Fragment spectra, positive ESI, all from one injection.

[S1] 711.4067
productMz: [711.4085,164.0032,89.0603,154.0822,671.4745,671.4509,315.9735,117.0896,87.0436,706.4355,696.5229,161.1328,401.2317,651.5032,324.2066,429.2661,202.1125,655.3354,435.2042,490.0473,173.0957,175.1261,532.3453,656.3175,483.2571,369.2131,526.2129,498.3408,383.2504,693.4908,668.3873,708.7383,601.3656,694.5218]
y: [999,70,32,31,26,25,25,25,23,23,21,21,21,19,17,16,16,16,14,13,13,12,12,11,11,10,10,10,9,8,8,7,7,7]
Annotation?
Small ions: 161.1328 C12H17+, 89.0603 C4H9O2+, 87.0436 C4H7O2+. Formula: undetermined. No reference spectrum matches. Eluted at 2.7 min.

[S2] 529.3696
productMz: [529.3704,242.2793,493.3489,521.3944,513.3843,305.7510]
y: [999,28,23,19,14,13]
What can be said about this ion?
Ion formula probably C29H53O8+. This ion alone may not settle the call. Eluted at 2.7 min.

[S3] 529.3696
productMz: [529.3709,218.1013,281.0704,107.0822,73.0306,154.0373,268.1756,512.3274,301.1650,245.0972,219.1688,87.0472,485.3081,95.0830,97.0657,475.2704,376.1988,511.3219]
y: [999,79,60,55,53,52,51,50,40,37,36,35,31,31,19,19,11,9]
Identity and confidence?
Ion formula probably C29H53O8+. This ion alone may not settle the call. Eluted at 2.7 min.

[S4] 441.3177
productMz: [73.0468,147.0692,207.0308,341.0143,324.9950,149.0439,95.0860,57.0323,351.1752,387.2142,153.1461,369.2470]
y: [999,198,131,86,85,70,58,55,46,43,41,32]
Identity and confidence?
Likely siloxane background ion. Confidence 0.95. Eluted at 2.7 min.

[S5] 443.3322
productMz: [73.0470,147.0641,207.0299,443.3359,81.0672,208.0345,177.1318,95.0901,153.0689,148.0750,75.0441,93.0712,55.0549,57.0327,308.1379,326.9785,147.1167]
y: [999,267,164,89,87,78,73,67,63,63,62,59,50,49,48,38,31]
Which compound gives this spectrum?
Likely siloxane background ion. Confidence 0.95. Eluted at 2.7 min.

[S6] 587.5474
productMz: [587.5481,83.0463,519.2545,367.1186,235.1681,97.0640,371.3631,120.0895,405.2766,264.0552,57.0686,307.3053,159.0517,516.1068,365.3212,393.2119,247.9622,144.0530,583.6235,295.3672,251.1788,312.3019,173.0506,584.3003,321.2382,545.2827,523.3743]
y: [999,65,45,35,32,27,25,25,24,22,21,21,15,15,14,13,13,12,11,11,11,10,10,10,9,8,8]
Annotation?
Composition C36H72N2NaO2+; not identified further. This ion alone may not settle the call. Eluted at 2.8 min.

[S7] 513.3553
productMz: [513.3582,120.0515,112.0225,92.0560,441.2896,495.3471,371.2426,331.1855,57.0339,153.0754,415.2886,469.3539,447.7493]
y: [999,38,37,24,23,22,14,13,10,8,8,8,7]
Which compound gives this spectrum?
Neutral losses: H2O to 495.3471. Small ions: 57.0339 C3H5O+. Formula: undetermined. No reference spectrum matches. Eluted at 2.8 min.

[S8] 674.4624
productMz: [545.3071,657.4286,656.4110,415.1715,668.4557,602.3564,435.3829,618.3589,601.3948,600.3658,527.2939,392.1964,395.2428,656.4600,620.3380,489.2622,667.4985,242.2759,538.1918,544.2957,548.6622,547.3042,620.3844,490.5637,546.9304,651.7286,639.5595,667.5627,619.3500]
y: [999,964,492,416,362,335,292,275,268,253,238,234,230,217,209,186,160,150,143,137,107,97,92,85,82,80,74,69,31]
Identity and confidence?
Composition C39H64NO8+; not identified further. A better scan would help confirm this. Eluted at 2.8 min.

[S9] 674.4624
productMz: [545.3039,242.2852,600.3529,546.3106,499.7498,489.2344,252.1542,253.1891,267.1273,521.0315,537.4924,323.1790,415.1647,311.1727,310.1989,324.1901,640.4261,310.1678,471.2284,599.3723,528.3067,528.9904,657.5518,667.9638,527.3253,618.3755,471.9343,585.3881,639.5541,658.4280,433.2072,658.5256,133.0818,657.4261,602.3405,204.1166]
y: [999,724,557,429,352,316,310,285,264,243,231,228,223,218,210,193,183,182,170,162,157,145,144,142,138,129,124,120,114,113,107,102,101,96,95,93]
ion: ["C31H45O8+","C16H36N+",null,null,null,null,null,null,null,null,null,"C25H23+",null,null,"C17H28NO4+",null,null,null,null,null,null,null,null,null,null,null,null,"C39H53O4+",null,"C38H60NO8+",null,null,null,null,null,null]
What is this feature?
Composition C39H64NO8+; not identified further. Class: Benzene and substituted derivatives. A better scan would help confirm this. Confidence 0.92. Eluted at 2.8 min.

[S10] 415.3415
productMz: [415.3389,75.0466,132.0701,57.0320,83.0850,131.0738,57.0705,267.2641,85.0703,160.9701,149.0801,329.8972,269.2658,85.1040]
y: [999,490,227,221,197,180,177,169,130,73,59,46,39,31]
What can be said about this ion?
Composition C24H47O5+; not identified further. A better scan would help confirm this. Eluted at 2.8 min.

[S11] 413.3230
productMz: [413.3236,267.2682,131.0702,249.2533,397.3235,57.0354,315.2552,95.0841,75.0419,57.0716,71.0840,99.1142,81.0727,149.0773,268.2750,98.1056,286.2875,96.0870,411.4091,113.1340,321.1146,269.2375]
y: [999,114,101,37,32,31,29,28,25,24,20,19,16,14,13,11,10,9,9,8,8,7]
ion: ["precursor","C18H35O+","C6H11O3+",null,null,null,null,"C7H11+",null,null,"C5H11+",null,null,null,null,null,null,null,null,null,null,null]
What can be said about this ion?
Composition C24H45O5+; not identified further. A better scan would help confirm this. Confidence 0.95. Eluted at 2.8 min.

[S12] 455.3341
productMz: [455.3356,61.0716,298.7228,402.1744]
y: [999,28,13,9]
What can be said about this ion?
Ion formula probably C24H48NaO6+. A better scan would help confirm this. Eluted at 2.9 min.

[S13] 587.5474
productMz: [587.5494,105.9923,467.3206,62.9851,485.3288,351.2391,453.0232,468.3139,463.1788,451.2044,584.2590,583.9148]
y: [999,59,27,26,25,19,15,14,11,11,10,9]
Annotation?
Composition C36H72N2NaO2+; not identified further. This ion alone may not settle the call. Eluted at 2.9 min.

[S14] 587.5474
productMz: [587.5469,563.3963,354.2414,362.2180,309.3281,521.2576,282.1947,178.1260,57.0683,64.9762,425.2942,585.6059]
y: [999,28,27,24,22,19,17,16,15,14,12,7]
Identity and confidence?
Composition C36H72N2NaO2+; not identified further. This ion alone may not settle the call. Eluted at 2.9 min.

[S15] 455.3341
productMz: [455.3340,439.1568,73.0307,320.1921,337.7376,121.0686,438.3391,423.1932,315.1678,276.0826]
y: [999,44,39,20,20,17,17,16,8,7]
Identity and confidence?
Ion formula probably C24H48NaO6+. A better scan would help confirm this. Eluted at 2.9 min.

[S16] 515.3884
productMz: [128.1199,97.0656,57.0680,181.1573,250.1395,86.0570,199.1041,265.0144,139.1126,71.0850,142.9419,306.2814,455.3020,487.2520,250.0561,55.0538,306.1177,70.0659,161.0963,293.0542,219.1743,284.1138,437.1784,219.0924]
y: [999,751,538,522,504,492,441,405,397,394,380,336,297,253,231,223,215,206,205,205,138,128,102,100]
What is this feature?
Small ions: 139.1126 C9H15O+, 71.0850 C5H11+, 70.0659 C4H8N+, 55.0538 C4H7+. Formula: undetermined. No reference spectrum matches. Eluted at 2.9 min.

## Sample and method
Species: Antarctic bacteria
MS platform: Agilent QTOF
Study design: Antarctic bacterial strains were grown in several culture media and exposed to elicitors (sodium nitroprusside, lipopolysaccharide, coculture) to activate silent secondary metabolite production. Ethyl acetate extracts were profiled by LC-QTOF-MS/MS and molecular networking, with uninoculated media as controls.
Run details: treatment: sodium nitroprusside (SNP); medium: M1
Dataset: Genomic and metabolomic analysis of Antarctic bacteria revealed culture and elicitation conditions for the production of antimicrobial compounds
